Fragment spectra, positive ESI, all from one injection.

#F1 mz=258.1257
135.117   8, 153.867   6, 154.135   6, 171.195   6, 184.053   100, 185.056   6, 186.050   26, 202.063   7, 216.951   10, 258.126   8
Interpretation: Likely formula C13H20ClNO2 ([M+H]+, ion C13H21ClNO2+). This scan alone may not settle the call. (p = 0.92). RT = 3.4 min.
Peak assignments: m/z 258.126 C13H21ClNO2+ (precursor) | m/z 202.063 C9H13ClNO2+ | m/z 184.053 C9H11ClNO+ | m/z 135.117 C10H15+
Possible structures for C13H20ClNO2 [M+H]+ (probability): CC(NC(C)(C)C)C(O)c1ccc(O)c(Cl)c1: 41% | none of these: 59%

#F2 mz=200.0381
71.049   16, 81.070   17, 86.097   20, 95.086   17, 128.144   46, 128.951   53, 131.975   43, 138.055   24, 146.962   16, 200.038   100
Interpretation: Reads as inorganic or metal-containing ion. (p = 0.80). RT = 3.2 min

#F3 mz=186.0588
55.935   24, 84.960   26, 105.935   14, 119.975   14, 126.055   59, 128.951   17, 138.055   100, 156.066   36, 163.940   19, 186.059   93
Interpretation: Mass differences fit CH4S to 138.055. Small ions: 138.055 C7H8NO2+, 126.055 C6H8NO2+. RT = 1.0 min

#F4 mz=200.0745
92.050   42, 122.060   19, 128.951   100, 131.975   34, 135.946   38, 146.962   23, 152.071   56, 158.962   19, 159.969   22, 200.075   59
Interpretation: Ion formula probably C9H14NO2S+. Much of the strong signal is not assigned to this ion. RT = 1.8 min

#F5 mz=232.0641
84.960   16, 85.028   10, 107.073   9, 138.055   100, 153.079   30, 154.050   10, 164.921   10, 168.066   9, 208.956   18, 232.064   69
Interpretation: Likely formula C9H13NO4S ([M+H]+, ion C9H14NO4S+). The call may need more than this one scan. (p = 0.70). RT = 0.9 min.
Peak assignments: m/z 232.064 C9H14NO4S+ (precursor) | m/z 168.066 C8H10NO3+ | m/z 154.050 C7H8NO3+ | m/z 153.079 C8H11NO2+• | m/z 138.055 C7H8NO2+ | m/z 85.028 C4H5O2+
Possible structures for C9H13NO4S [M+H]+ (probability): 3,4-dimethoxy-2-(methylsulfonylmethyl)pyridine, COc1ccnc(CS(C)(=O)=O)c1OC: 40% | none of these: 60%

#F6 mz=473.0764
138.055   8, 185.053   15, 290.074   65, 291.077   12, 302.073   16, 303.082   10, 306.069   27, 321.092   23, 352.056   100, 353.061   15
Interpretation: Small ions: 138.055 C7H8NO2+. RT = 3.0 min

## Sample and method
Organism: Homo sapiens
MS platform: Q Exactive
Material: serum
Dataset: U19 T1000 Serum Untargeted Metabolomics
Tags: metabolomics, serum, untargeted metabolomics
